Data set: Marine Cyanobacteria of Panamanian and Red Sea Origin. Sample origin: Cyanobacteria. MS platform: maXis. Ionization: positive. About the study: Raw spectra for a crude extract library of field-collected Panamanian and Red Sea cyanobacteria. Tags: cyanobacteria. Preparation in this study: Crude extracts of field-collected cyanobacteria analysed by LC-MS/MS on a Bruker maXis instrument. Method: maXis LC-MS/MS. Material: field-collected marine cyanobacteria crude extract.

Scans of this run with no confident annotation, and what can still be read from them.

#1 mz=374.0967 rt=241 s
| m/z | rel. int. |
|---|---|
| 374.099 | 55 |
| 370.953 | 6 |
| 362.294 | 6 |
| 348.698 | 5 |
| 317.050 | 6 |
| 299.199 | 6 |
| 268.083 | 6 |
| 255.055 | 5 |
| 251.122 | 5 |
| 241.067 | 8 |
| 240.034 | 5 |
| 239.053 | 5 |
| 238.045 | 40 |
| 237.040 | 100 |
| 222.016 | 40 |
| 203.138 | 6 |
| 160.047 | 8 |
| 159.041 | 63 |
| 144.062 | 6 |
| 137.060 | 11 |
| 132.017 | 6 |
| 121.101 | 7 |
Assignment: Best ion formula, uncertain: C20H17NNaO5+.
Peaks:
- m/z 374.099 precursor
- m/z 159.041 C8H8NaO2+
- m/z 137.060 C8H9O2+

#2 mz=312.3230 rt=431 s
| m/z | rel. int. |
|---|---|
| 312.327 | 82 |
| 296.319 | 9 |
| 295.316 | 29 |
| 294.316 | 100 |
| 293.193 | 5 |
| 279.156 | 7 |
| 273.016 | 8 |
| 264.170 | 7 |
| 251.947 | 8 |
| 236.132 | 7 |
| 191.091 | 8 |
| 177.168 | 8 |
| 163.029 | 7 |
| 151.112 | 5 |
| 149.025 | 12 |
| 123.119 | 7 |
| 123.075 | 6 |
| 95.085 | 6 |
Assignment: Best ion formula, uncertain: C20H42NO+.
Peaks:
- m/z 312.327 precursor
- m/z 294.316 C20H40N+
- m/z 123.119 C9H15+
- m/z 95.085 C7H11+

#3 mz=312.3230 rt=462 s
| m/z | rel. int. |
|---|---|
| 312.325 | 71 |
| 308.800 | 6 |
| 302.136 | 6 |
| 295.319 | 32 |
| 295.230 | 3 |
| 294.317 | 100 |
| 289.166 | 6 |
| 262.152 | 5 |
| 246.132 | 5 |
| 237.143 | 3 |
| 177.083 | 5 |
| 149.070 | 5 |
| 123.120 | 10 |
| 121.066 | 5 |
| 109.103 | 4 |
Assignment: Best ion formula, uncertain: C20H42NO+.
Peaks:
- m/z 312.325 precursor
- m/z 294.317 C20H40N+
- m/z 109.103 C8H13+

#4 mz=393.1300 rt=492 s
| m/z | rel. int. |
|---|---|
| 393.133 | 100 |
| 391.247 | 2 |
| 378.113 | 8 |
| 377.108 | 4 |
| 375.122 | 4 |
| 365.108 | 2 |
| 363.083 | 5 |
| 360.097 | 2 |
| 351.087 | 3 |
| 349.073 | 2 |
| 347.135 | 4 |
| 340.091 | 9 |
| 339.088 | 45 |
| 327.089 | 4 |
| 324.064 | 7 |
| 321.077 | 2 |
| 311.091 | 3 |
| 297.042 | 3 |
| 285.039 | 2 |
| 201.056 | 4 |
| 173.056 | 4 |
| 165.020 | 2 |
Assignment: Best ion formula, uncertain: C23H21O6+.
Peaks:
- m/z 393.133 precursor
- m/z 375.122 C23H19O5+
- m/z 363.083 C21H15O6+
- m/z 351.087 C20H15O6+
- m/z 349.073 C20H13O6+
- m/z 339.088 C19H15O6+
- m/z 327.089 C18H15O6+
- m/z 321.077 C19H13O5+
- m/z 311.091 C18H15O5+
- m/z 297.042 C16H9O6+
- m/z 285.039 C15H9O6+
- m/z 201.056 C12H9O3+
- m/z 165.020 C8H5O4+

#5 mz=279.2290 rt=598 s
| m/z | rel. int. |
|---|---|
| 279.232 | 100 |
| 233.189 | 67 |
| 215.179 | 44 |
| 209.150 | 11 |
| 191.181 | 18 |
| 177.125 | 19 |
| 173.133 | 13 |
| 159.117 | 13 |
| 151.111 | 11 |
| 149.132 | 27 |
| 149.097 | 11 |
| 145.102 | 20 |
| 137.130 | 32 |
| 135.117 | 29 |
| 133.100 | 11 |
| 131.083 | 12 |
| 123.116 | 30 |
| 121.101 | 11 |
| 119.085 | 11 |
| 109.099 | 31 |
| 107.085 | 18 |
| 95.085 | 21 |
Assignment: Tentatively the lipid FA 16:3 ethyl ester (C18H30O2, [M+H]+).
Peaks:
- m/z 279.232 precursor
- m/z 233.189 C16H25O+
- m/z 215.179 C16H23+
- m/z 191.181 C14H23+
- m/z 177.125 C12H17O+
- m/z 151.111 C10H15O+
- m/z 149.132 C11H17+
- m/z 149.097 C10H13O+
- m/z 145.102 C11H13+
- m/z 135.117 C10H15+
- m/z 133.100 C10H13+
- m/z 123.116 C9H15+
- m/z 121.101 C9H13+
- m/z 119.085 C9H11+
- m/z 107.085 C8H11+
- m/z 95.085 C7H11+

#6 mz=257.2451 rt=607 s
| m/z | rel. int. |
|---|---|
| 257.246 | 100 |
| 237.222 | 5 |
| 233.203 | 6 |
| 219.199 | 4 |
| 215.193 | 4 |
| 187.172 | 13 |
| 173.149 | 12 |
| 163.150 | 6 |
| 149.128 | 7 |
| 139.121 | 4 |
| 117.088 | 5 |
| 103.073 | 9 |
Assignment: Best ion formula, uncertain: C16H33O2+.

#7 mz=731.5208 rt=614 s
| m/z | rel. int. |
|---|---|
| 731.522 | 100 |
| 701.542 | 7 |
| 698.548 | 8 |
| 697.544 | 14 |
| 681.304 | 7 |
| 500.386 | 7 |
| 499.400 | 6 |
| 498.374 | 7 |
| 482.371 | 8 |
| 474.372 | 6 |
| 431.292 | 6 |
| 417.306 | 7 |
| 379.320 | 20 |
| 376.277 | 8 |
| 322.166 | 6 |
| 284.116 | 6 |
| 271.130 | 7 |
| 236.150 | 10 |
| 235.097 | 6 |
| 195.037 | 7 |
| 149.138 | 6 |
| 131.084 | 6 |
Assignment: Best ion formula, uncertain: C40H76O9P+.
Peaks:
- m/z 731.522 precursor
- m/z 499.400 C29H55O6+
- m/z 431.292 C23H44O5P+
- m/z 379.320 C24H43O3+
- m/z 271.130 C10H24O6P+
- m/z 235.097 C13H15O4+
- m/z 131.084 C10H11+

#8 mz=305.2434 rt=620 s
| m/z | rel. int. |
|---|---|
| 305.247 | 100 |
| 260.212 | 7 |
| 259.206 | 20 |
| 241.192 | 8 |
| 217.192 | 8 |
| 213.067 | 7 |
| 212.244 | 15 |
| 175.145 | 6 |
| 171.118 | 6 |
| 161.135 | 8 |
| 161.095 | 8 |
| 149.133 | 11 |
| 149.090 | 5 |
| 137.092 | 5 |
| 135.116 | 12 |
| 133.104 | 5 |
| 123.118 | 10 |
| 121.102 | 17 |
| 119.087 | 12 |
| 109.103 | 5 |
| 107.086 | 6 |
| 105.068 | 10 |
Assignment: Best ion formula, uncertain: C18H34NaO2+. This ion alone may not settle the call.
Peaks:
- m/z 305.247 precursor
- m/z 259.206 C16H28NaO+
- m/z 149.133 C11H17+
- m/z 137.092 C7H14NaO+
- m/z 123.118 C9H15+
- m/z 121.102 C9H13+
- m/z 119.087 C9H11+
- m/z 109.103 C8H13+
- m/z 107.086 C8H11+

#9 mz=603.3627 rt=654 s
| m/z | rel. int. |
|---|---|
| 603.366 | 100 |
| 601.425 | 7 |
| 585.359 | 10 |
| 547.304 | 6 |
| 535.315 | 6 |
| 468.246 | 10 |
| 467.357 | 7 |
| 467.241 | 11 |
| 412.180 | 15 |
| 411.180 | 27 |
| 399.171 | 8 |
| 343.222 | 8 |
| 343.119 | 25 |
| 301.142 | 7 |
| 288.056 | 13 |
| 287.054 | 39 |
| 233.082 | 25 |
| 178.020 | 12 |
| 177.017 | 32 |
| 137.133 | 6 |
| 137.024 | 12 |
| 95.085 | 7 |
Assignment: Likely 30-epicambogin, CC(C)=CCC1CC23CC(CC=C(C)C)C(C)(C)C(CC=C(C)C)(C(=O)C(C(=O)c4ccc(O)c(O)c4)=C2OC1(C)C)C3=O or a close isomer (C38H50O6, [M+H]+).
Structure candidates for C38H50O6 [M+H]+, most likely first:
- 30-epicambogin, CC(C)=CCC1CC23CC(CC=C(C)C)C(C)(C)C(CC=C(C)C)(C(=O)C(C(=O)c4ccc(O)c(O)c4)=C2OC1(C)C)C3=O (0.17)
- Guttiferone I, CC(C)=CCCC(C)=CCC12CC(CC=C(C)C)C(C)(C)C(CC=C(C)C)(C(=O)C(C(=O)c3ccc(O)c(O)c3)=C1O)C2=O (0.03)
- something else (0.80)
Peaks:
- m/z 603.366 precursor
- m/z 585.359 C38H49O5+
- m/z 547.304 C34H43O6+
- m/z 535.315 C37H43O3+
- m/z 467.357 C31H47O3+
- m/z 467.241 C28H35O6+
- m/z 411.180 C24H27O6+
- m/z 343.119 C19H19O6+
- m/z 301.142 C18H21O4+
- m/z 287.054 C15H11O6+
- m/z 233.082 C13H13O4+
- m/z 177.017 C9H5O4+
- m/z 137.133 C10H17+
- m/z 137.024 C7H5O3+
- m/z 95.085 C7H11+

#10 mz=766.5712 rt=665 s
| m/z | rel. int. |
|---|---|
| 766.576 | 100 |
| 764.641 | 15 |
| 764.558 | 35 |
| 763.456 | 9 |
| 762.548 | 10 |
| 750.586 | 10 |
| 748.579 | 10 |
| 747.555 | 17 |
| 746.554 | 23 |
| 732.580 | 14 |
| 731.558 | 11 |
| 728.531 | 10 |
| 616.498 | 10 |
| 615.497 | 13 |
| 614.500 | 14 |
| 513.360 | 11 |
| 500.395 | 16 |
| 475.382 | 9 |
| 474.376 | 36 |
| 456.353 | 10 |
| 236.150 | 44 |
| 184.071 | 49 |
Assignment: Tentatively the lipid PC O-36:4;O (C44H82NO8P, [M+H-H2O]+).

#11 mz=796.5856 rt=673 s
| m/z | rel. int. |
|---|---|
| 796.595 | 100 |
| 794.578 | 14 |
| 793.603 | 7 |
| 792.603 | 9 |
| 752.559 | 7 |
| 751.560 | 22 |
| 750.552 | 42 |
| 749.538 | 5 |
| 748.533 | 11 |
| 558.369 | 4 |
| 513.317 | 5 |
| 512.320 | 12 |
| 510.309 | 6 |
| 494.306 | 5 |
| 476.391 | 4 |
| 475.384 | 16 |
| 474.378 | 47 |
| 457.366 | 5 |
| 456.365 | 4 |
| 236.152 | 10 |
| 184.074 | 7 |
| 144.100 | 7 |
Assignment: Composition C45H83NO8P+; not identified further. This scan alone may not settle the call.

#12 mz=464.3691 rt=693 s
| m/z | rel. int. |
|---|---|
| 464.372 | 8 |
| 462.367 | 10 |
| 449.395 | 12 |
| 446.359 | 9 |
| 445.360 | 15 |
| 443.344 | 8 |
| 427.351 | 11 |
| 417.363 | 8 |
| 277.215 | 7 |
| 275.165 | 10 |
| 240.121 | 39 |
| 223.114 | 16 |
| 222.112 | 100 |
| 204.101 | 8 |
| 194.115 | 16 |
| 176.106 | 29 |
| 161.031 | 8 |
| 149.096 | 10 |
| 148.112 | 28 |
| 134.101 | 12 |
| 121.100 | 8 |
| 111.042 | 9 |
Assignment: Best ion formula, uncertain: C28H50NO4+. This scan alone may not settle the call.
Peaks:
- m/z 446.359 C28H48NO3+
- m/z 277.215 C18H29O2+
- m/z 240.121 C12H18NO4+
- m/z 222.112 C12H16NO3+
- m/z 204.101 C12H14NO2+
- m/z 176.106 C11H14NO+
- m/z 149.096 C10H13O+
- m/z 148.112 C10H14N+
- m/z 121.100 C9H13+

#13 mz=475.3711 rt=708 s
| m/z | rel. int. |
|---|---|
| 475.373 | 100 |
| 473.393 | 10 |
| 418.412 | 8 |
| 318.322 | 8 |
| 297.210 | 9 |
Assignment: Best ion formula, uncertain: C28H52NaO4+. This ion alone may not settle the call.

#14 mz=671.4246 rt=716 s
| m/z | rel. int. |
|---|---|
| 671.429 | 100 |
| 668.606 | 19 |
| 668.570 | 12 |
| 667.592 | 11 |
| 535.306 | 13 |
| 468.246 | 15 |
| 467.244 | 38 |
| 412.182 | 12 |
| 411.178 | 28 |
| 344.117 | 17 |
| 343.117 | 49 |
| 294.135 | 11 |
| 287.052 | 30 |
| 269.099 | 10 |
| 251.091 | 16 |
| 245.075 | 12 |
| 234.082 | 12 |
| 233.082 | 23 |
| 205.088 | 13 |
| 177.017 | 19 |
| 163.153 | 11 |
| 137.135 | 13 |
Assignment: Best ion formula, uncertain: C43H59O6+.
Peaks:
- m/z 671.429 precursor
- m/z 535.306 C33H43O6+
- m/z 467.244 C28H35O6+
- m/z 411.178 C24H27O6+
- m/z 343.117 C19H19O6+
- m/z 269.099 C20H13O+
- m/z 251.091 C13H15O5+
- m/z 233.082 C13H13O4+
- m/z 177.017 C9H5O4+

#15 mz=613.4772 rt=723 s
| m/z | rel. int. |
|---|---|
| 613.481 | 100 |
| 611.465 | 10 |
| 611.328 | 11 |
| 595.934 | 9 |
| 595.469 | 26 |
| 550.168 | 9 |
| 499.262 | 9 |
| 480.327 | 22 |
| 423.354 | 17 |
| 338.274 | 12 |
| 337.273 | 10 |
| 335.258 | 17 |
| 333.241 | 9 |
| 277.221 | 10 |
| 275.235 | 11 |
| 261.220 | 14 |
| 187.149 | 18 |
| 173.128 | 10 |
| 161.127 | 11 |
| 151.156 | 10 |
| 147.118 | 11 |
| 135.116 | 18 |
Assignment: Best ion formula, uncertain: C39H65O5+.

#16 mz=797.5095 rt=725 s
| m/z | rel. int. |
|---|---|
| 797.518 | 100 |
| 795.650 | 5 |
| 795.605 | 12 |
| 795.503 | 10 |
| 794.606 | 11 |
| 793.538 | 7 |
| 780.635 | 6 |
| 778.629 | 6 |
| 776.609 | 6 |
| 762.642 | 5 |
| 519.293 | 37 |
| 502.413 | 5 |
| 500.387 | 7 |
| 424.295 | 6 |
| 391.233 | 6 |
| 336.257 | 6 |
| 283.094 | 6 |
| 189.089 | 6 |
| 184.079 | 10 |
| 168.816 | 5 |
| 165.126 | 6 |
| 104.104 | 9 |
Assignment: Best ion formula, uncertain: C42H74N2O10P+.

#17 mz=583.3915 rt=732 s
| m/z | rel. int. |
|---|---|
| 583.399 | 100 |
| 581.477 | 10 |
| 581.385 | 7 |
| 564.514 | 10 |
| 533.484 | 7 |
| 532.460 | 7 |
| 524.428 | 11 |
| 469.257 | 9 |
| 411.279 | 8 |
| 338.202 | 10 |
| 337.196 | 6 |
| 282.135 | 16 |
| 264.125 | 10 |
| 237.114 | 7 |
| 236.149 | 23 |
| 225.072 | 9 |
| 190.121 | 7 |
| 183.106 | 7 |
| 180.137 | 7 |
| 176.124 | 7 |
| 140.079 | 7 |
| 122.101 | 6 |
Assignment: Best ion formula, uncertain: C34H56NaO6+. This ion alone may not settle the call.

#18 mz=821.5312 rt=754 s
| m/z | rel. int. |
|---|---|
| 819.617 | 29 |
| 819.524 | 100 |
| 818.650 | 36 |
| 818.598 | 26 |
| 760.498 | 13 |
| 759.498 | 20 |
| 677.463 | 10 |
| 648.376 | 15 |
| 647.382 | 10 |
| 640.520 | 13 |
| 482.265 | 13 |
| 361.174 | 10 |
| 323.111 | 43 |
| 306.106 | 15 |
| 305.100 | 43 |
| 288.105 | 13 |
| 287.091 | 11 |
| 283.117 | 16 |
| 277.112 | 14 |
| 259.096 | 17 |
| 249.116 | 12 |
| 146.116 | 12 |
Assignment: Best ion formula, uncertain: C44H76NaO12+. What was isolated is the M+2 isotope of that ion.

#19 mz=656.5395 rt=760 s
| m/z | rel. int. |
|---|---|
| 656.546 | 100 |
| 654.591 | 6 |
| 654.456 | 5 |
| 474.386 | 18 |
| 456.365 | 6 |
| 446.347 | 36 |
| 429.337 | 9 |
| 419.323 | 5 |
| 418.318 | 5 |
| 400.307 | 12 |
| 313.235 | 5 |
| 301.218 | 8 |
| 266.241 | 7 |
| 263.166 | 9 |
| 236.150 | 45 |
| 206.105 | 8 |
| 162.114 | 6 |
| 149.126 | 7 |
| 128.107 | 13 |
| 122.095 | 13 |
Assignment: Best ion formula, uncertain: C38H74NO7+.
Peaks:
- m/z 656.546 precursor
- m/z 456.365 C26H50NO5+
- m/z 446.347 C24H48NO6+
- m/z 418.318 C22H44NO6+
- m/z 400.307 C22H42NO5+
- m/z 313.235 C18H33O4+
- m/z 301.218 C20H29O2+
- m/z 263.166 C16H23O3+
- m/z 236.150 C10H22NO5+
- m/z 162.114 C7H16NO3+
- m/z 128.107 C7H14NO+
- m/z 122.095 C8H12N+

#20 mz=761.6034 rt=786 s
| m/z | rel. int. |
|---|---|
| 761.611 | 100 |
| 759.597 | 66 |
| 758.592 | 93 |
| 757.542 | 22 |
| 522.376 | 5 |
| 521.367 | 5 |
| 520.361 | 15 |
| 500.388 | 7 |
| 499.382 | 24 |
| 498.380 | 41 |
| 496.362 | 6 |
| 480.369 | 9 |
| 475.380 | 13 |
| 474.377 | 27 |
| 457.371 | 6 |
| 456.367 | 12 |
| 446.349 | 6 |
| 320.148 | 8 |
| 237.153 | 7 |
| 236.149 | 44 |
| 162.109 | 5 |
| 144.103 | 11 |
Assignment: Best ion formula, uncertain: C45H86KO6+. This ion alone may not settle the call.
